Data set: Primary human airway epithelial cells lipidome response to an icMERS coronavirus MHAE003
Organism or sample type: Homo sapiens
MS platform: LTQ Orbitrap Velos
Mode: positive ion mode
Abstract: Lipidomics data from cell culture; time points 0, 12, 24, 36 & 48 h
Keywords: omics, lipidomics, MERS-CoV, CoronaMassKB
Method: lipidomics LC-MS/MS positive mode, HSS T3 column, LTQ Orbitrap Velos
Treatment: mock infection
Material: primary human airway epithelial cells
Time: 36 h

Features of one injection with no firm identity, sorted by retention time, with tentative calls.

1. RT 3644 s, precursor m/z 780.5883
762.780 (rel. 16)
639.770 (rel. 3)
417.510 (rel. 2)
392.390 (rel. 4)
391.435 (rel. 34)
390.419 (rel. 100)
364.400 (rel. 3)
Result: Tentatively the lipid PE 40:3 (C45H84NO8P, [M+H-H2O]+). Estimated probability 0.57.
Peaks:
  m/z 392.390 C26H50NO+

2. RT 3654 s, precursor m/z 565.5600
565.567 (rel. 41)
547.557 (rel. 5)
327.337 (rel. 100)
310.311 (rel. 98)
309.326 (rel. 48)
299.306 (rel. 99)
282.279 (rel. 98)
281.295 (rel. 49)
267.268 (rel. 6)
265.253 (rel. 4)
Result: Likely N-[2-(hexadecanoylamino)ethyl]octadecanamide, CCCCCCCCCCCCCCCCCC(=O)NCCNC(=O)CCCCCCCCCCCCCCC or a close isomer (C36H72N2O2, [M+H]+). Likely class: Fatty Acyls. Estimated probability 0.72.
Candidates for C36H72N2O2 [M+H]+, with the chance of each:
  N-[2-(hexadecanoylamino)ethyl]octadecanamide, CCCCCCCCCCCCCCCCCC(=O)NCCNC(=O)CCCCCCCCCCCCCCC 72%
  other 28%
Peaks:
  m/z 267.268 C18H35O+
  m/z 281.295 C18H37N2+
  m/z 282.279 C18H36NO+
  m/z 299.306 C18H39N2O+
  m/z 309.326 C20H41N2+
  m/z 310.311 C20H40NO+
  m/z 327.337 C20H43N2O+
  m/z 547.557 C36H71N2O+ (loss of H2O)
  m/z 565.567 C36H73N2O2+ precursor

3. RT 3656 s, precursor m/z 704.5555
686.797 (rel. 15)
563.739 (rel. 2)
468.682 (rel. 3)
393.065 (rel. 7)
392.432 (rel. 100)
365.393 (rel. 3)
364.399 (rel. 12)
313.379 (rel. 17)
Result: The ion is C39H79NO7P+. A better scan would help confirm this.
